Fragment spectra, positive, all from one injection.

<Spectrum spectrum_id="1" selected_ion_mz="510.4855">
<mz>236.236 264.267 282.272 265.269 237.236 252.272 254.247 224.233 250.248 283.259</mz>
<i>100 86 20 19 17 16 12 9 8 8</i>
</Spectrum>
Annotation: A weak lead: Cer 32:1;O2, C32H63NO3, [M+H]+. A better scan would help confirm this. Confidence 0.65. RT = 9.0 min.
Annotated peaks: 283.259 = C18H35O2+; 264.267 = C18H34N+; 254.247 = C16H32NO+; 236.236 = C16H30N+; 224.233 = C15H30N+

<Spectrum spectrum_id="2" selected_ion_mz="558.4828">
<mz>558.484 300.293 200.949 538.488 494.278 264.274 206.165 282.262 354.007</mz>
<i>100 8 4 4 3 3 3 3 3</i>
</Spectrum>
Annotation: Best ion formula, uncertain: C36H64NO3+. A better scan would help confirm this. RT = 9.1 min

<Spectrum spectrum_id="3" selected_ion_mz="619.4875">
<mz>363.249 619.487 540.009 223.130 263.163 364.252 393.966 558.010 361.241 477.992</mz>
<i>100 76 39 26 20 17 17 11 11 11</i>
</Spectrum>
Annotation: Best ion formula, uncertain: C38H67O6+. A better scan would help confirm this. Confidence 0.62. RT = 9.1 min.
Candidates for C38H66O6 [M+H]+, with the chance of each: (5-hexadecanoyloxy-4-oxopyran-2-yl)methyl hexadecanoate, CCCCCCCCCCCCCCCC(=O)OCc1cc(=O)c(OC(=O)CCCCCCCCCCCCCCC)co1 0.22; other 0.78
Annotated peaks: 619.487 = C38H67O6+ (precursor); 363.249 = C22H35O4+; 263.163 = C16H23O3+; 223.130 = C13H19O3+

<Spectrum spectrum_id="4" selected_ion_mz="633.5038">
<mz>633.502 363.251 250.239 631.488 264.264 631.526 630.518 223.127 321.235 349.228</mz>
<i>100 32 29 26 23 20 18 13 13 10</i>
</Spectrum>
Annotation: Ion formula C37H70NaO6+; adduct and structure open. A better scan would help confirm this. RT = 9.3 min

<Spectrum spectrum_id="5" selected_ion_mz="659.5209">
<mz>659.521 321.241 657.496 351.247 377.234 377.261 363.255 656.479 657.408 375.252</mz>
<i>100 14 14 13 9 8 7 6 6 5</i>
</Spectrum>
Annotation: Best ion formula, uncertain: C39H72NaO6+. A better scan would help confirm this. RT = 9.3 min

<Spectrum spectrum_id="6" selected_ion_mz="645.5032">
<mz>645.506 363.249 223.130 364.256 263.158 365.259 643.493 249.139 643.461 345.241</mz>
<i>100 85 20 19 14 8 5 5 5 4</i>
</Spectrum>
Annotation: Best ion formula, uncertain: C38H70NaO6+. Confidence 0.76. RT = 9.3 min.
Annotated peaks: 645.506 = C38H70NaO6+ (precursor); 263.158 = C14H24NaO3+

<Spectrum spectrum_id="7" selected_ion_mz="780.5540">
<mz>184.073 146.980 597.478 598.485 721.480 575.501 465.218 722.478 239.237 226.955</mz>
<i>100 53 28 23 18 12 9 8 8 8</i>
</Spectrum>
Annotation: Best ion formula, uncertain: C42H80NNaO8P+. Likely class: Glycerophospholipids. Confidence 0.62. RT = 9.3 min.
Annotated peaks: 721.480 = C39H71NaO8P+; 239.237 = C16H31O+; 146.980 = C2H5NaO4P+

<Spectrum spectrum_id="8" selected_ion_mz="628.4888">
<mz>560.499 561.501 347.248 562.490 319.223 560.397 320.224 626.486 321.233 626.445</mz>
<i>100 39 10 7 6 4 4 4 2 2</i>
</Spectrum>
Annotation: Best ion formula, uncertain: C37H67NNaO5+. This ion alone may not settle the call. Confidence 0.56. RT = 9.4 min.
Annotated peaks: 320.224 = C19H30NO3+

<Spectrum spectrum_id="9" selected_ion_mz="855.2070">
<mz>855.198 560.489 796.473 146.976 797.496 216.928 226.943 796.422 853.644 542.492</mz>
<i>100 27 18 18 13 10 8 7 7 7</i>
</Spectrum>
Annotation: Best ion formula, uncertain: C42H40NaO18+. A better scan would help confirm this. RT = 9.4 min

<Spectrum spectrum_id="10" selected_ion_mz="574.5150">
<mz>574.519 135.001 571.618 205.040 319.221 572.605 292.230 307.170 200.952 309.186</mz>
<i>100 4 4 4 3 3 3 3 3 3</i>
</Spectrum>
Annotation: Best ion formula, uncertain: C35H69NNaO3+. This ion alone may not settle the call. RT = 9.6 min

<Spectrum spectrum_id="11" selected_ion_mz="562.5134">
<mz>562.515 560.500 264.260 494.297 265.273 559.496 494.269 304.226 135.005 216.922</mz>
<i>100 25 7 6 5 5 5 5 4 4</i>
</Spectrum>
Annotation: Best ion formula, uncertain: C36H68NO3+. A better scan would help confirm this. RT = 9.6 min

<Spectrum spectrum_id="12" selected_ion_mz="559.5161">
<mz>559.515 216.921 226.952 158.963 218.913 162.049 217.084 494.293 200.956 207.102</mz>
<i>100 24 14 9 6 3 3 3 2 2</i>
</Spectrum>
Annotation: Likely inorganic or metal-containing ion. Confidence 0.80. RT = 9.8 min

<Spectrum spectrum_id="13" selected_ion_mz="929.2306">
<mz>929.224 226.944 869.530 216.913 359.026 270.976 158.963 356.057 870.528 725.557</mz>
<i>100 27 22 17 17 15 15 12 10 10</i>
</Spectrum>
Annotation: Likely siloxane background ion. A better scan would help confirm this. Confidence 0.91. RT = 9.8 min

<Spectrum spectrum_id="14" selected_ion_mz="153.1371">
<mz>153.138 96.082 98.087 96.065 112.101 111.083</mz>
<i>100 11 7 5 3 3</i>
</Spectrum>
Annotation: Ion formula C9H17N2+; adduct and structure open. A better scan would help confirm this. RT = 9.9 min

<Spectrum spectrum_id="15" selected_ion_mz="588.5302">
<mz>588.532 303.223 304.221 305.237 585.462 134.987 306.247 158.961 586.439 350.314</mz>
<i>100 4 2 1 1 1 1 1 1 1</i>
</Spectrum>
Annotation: Best ion formula, uncertain: C38H70NO3+. A better scan would help confirm this. RT = 10.0 min

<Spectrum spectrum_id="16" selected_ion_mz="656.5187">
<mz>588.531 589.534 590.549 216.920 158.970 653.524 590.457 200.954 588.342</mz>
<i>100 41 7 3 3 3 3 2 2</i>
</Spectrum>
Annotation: Likely inorganic or metal-containing ion. Confidence 0.80. RT = 10.0 min

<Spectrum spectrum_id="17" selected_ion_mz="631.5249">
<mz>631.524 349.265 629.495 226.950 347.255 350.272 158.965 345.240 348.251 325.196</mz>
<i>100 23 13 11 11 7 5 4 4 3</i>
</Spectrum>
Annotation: Likely inorganic or metal-containing ion. A better scan would help confirm this. Confidence 0.78. RT = 10.0 min

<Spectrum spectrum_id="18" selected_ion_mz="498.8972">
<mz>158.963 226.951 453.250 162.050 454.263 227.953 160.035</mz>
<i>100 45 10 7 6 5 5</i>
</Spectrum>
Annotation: Likely inorganic or metal-containing ion. Confidence 0.80. RT = 10.1 min

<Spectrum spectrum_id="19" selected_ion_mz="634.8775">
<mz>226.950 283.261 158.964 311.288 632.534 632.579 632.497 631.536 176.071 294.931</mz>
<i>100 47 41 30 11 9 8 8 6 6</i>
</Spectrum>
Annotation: Likely inorganic or metal-containing ion. Confidence 0.80. RT = 10.3 min

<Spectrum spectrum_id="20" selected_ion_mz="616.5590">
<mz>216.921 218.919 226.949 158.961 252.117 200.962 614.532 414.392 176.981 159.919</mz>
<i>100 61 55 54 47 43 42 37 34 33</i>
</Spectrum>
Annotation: Best ion formula, uncertain: C40H74NO3+. A better scan would help confirm this. RT = 10.6 min

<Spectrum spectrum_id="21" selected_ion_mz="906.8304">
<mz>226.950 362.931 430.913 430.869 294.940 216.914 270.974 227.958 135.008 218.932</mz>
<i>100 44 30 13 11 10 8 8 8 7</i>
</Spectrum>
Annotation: Probably not a sample metabolite as such: salt cluster ion, C13H13O26Na14+. A better scan would help confirm this. Confidence 0.85. RT = 10.6 min

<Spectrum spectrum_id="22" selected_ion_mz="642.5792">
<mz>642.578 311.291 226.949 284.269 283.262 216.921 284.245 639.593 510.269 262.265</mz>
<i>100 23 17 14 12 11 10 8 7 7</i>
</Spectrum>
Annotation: Best ion formula, uncertain: C42H76NO3+. A better scan would help confirm this. RT = 10.7 min

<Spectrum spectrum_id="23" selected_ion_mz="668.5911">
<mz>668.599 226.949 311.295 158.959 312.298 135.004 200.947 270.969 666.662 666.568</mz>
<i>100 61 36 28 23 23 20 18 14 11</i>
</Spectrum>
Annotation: Best ion formula, uncertain: C44H78NO3+. A better scan would help confirm this. Much of the strong signal is not assigned to this ion. RT = 10.7 min

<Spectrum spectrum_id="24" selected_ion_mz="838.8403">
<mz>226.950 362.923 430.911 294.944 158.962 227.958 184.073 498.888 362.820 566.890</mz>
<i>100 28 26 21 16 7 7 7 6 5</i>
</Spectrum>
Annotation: Probably not a sample metabolite as such: salt cluster ion, C12H8O20F6Na11+. Confidence 0.89. RT = 10.9 min

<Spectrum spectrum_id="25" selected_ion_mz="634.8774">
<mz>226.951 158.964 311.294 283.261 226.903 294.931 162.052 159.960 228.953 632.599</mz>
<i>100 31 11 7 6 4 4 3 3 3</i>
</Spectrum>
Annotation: Likely inorganic or metal-containing ion. Confidence 0.80. RT = 10.9 min

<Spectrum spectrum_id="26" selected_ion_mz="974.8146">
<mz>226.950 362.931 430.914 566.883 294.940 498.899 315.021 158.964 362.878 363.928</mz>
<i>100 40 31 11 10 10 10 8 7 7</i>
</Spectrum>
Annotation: Probably not a sample metabolite as such: salt cluster ion, C14H14O28Na15+. Confidence 0.65. RT = 10.9 min

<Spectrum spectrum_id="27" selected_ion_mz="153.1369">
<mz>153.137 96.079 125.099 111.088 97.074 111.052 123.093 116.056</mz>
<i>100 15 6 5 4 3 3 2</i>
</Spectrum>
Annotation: Best ion formula, uncertain: C9H17N2+. Likely class: Azepanes. Confidence 0.89. RT = 11.0 min.
Annotated peaks: 153.137 = C9H17N2+ (precursor); 123.093 = C7H11N2+; 97.074 = C5H9N2+; 96.079 = C6H10N+

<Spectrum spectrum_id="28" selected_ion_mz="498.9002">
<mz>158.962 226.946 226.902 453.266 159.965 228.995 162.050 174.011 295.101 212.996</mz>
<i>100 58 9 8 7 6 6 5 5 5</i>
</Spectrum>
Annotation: Likely inorganic or metal-containing ion. Confidence 0.80. RT = 11.1 min

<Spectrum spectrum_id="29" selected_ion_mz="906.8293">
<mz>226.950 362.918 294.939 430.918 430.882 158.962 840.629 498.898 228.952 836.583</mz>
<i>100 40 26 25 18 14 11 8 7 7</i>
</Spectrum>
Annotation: Probably not a sample metabolite as such: salt cluster ion, C13H13O26Na14+. Confidence 0.90. RT = 11.2 min

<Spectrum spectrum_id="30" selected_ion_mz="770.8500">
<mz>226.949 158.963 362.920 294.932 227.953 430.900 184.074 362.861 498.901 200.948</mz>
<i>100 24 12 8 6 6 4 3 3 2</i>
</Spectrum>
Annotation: Probably not a sample metabolite as such: salt cluster ion, C11H7O18F6Na10+. Confidence 0.90. RT = 11.2 min

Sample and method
Source given for the study: animalia
Acquired on: maXis
Preparation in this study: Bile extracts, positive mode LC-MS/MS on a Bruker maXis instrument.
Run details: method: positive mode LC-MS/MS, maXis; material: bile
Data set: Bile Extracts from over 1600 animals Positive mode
Tags: Bile Acids, Animals, Bile Salts
Accession: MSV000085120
